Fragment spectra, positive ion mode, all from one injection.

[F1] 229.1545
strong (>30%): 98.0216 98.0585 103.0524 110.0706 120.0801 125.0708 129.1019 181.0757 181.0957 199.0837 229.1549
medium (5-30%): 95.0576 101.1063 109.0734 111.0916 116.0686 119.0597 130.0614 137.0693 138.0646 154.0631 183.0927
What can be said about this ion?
Ion formula probably C11H21N2O3+. This ion alone may not settle the call. Retention 4.3 min.
Peak assignments: 181.0957 = C9H13N2O2+; 125.0708 = C6H9N2O+; 119.0597 = C7H7N2+; 116.0686 = C5H10NO2+; 111.0916 = C6H11N2+; 103.0524 = C8H7+; 101.1063 = C5H13N2+; 98.0585 = C5H8NO+; 98.0216 = C4H4NO2+

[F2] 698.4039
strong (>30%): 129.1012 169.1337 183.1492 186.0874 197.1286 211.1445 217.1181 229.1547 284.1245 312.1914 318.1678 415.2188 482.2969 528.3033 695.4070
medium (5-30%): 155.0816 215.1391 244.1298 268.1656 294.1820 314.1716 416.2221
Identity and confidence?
Likely formula C32H55N7O10 ([M+H]+, ion C32H56N7O10+). Likely class: Polypeptides. Retention 4.4 min.
Peak assignments: 197.1286 = C10H17N2O2+; 186.0874 = C7H12N3O3+; 169.1337 = C9H17N2O+; 155.0816 = C7H11N2O2+

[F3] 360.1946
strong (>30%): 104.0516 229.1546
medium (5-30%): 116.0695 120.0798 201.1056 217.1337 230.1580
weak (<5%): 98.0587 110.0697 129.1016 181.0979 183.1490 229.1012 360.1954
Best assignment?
Likely formula C16H29N3O4S ([M+H]+, ion C16H30N3O4S+). Retention 4.4 min.
Peak assignments: 360.1954 = C16H30N3O4S+ (precursor); 201.1056 = C9H17N2OS+; 116.0695 = C5H10NO2+; 104.0516 = C4H10NS+
Ranked candidates for C16H29N3O4S [M+H]+: Met-Pro-Ile, CCC(C)C(NC(=O)C1CCCN1C(=O)C(N)CCSC)C(=O)O, p=26%; Met-Pro-Leu, CSCCC(N)C(=O)N1CCCC1C(=O)NC(CC(C)C)C(=O)O, p=21%; other, p=53%

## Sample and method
Species: Photorhabdus or Xenorhabdus
MS platform: impact
Preparation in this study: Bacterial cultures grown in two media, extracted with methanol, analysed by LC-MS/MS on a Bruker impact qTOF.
Extract: methanol
Material: bacterial culture extract
Method: Bruker impact qTOF LC-MS/MS
Title: PhotoXeno Thai screen
Accession: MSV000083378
